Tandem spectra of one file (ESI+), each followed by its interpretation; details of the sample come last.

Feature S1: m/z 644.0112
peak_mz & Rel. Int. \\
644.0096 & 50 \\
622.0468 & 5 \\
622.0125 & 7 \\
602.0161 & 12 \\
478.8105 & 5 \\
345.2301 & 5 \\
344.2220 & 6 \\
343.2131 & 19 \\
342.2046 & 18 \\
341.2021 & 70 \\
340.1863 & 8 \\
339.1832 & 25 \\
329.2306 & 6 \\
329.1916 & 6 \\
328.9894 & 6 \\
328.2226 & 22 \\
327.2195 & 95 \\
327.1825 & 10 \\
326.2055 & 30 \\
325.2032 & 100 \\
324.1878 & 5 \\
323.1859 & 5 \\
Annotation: Reads as inorganic or metal-containing ion. A better scan would help confirm this. Retention time: 1 s.

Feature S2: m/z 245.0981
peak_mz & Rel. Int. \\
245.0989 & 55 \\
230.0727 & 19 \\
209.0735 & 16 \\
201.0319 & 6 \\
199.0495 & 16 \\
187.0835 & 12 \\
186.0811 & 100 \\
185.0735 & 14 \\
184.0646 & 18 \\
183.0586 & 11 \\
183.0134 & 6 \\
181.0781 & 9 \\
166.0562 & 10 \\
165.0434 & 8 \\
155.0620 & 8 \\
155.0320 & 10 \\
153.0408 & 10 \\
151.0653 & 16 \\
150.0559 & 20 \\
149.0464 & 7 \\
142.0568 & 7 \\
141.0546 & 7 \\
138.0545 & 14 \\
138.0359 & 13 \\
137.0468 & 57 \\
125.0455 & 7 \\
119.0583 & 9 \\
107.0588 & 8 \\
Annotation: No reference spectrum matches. No formula scored well. Retention time: 31 s.

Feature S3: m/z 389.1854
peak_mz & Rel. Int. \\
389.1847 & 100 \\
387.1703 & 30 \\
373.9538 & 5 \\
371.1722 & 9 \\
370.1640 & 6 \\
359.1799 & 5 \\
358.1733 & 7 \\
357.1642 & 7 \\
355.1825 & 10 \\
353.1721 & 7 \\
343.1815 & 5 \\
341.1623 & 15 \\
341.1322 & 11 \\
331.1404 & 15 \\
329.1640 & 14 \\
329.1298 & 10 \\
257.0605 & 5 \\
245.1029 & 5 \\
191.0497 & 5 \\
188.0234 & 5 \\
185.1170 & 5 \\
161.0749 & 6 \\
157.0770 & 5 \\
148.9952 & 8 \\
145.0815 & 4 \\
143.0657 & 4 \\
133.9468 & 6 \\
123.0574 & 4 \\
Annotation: Best ion formula, uncertain: C24H25N2O3+. A better scan would help confirm this. Retention time: 54 s.

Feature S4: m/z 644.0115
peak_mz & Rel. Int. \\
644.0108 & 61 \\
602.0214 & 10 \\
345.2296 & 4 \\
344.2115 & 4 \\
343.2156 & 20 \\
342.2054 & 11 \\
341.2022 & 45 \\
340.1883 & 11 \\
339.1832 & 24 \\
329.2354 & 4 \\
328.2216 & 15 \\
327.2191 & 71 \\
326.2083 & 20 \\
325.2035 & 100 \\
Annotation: Reads as inorganic or metal-containing ion. A better scan would help confirm this. Retention time: 4 s.

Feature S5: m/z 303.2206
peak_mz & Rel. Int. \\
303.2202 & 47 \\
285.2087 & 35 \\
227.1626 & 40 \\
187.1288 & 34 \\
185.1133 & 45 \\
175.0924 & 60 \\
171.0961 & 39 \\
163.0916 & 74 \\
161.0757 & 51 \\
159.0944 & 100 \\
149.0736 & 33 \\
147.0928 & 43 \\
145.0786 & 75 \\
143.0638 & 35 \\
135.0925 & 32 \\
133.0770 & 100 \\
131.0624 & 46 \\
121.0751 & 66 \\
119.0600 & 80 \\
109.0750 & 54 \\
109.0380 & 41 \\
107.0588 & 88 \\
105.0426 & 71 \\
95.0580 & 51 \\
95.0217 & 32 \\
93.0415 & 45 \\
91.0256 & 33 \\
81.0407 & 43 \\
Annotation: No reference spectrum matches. No formula scored well. Neutral losses: H2O to 285.2087. Retention time: 1 s.

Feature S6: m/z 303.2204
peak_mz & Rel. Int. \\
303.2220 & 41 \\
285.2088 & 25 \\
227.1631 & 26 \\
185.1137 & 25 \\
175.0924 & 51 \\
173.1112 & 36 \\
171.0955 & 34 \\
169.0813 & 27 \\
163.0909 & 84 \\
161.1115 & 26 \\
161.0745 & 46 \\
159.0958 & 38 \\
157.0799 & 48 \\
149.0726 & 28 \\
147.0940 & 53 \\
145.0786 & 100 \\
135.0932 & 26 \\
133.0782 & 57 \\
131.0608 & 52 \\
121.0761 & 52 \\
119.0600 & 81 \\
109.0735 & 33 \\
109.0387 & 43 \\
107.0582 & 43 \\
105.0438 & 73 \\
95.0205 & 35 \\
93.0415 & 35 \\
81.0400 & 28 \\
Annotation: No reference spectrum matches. No formula scored well. Neutral losses: H2O to 285.2088. Retention time: 8 s.

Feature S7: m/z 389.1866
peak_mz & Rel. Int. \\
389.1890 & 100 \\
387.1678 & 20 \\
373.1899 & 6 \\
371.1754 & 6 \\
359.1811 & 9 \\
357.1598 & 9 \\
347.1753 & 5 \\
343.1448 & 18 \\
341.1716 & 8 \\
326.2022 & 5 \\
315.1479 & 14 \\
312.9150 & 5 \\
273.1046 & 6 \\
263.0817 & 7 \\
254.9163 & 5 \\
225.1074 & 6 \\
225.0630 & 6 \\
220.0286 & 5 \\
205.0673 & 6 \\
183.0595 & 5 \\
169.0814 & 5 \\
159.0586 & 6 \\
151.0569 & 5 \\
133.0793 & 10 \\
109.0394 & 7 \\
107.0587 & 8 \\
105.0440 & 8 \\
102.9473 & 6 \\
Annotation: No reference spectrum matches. No formula scored well. Neutral losses: H2O to 371.1754, CH4O to 357.1598, C2H2O to 347.1753, C2H6O to 343.1448. By mass alone: 109.0394 C5H5N2O+. Retention time: 49 s.

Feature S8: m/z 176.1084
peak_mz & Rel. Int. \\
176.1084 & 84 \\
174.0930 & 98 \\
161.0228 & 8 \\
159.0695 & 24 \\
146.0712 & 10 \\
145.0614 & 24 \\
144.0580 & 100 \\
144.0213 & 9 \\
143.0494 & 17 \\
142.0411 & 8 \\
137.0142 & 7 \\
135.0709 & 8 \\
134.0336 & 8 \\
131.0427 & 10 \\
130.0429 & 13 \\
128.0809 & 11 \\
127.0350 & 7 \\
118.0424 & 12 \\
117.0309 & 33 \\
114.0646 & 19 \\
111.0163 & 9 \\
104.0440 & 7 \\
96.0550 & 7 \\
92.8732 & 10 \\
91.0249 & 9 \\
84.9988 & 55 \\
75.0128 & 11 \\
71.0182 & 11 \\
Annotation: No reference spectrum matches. No formula scored well. Retention time: 19 s.

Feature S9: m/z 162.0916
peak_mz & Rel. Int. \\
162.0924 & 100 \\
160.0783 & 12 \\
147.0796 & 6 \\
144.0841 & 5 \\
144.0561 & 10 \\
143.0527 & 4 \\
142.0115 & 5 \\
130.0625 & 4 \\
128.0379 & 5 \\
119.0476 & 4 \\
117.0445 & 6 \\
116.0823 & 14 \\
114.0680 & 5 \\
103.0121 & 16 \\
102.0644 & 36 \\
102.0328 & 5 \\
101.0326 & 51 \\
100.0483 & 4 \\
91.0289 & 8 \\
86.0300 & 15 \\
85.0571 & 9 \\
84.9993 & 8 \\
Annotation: Best ion formula, uncertain: C10H12NO+. Much of the strong signal is not assigned to this ion. Retention time: 18 s.

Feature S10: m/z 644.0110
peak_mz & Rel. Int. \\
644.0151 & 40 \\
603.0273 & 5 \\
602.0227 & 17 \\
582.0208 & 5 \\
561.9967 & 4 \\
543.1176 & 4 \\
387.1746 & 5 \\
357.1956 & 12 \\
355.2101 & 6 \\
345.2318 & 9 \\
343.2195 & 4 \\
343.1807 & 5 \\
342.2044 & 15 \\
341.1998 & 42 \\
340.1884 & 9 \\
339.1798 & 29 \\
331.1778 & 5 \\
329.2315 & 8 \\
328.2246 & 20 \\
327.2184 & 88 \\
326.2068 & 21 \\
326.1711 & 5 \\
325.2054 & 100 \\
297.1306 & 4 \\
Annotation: Reads as inorganic or metal-containing ion. A better scan would help confirm this. Retention time: 8 s.

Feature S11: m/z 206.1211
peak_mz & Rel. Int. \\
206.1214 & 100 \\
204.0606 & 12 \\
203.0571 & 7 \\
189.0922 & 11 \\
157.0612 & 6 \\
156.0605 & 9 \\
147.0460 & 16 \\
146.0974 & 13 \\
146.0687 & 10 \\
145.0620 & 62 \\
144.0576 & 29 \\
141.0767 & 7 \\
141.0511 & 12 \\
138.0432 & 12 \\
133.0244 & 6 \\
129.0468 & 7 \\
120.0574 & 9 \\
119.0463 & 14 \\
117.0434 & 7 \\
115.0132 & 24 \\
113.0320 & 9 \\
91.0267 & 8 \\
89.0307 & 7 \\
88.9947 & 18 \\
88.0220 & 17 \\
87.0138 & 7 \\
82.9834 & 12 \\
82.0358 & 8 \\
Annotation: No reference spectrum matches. No formula scored well. Retention time: 19 s.

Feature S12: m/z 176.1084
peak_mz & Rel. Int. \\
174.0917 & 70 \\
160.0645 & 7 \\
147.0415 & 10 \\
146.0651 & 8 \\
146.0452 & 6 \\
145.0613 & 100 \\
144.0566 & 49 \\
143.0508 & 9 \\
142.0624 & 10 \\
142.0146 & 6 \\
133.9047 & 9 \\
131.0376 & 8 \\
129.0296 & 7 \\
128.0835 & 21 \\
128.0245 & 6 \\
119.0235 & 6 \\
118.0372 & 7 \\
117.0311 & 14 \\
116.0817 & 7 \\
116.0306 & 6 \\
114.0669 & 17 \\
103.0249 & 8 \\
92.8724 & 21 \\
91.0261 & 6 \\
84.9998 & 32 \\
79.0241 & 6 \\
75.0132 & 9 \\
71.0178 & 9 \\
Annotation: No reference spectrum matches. No formula scored well. Retention time: 21 s.

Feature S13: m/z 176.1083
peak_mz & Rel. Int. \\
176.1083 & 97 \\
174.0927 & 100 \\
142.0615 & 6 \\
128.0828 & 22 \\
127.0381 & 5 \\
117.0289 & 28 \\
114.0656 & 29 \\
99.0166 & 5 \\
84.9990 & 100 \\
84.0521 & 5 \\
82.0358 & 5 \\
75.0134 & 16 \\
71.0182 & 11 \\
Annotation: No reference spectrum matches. No formula scored well. Retention time: 14 s.

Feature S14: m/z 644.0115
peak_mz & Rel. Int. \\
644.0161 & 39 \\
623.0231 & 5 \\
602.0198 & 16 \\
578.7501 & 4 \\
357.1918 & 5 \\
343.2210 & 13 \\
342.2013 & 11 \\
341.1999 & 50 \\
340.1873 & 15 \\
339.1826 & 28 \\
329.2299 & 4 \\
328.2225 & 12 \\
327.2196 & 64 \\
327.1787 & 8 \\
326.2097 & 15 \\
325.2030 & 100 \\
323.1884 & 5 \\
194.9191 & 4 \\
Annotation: Reads as inorganic or metal-containing ion. A better scan would help confirm this. Retention time: 3 s.

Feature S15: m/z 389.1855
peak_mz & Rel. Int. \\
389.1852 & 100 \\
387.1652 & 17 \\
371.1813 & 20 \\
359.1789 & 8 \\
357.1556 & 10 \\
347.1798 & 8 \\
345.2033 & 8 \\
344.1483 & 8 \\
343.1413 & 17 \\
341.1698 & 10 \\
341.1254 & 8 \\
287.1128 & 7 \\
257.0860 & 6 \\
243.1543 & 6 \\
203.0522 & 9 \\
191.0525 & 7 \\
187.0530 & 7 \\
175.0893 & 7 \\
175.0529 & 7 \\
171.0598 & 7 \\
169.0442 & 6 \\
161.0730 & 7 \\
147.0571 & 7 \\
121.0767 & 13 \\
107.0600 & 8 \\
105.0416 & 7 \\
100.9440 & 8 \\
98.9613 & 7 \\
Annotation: Best ion formula, uncertain: C24H25N2O3+. A better scan would help confirm this. Retention time: 50 s.

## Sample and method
Organism or sample type: Sarcophyton glaucum
MS platform: maXis
This injection: setting: Turtle Cove; strain: S. glaucum clade F; material: soft coral crude extract; method: C18 reverse phase, ESI positive, maXis; latitude and longitude as deposited: 7.08 N, 134.26 E; extract: dichloromethane-methanol (1:1)
Title: Sarcophyton coral samples from Palau
Repository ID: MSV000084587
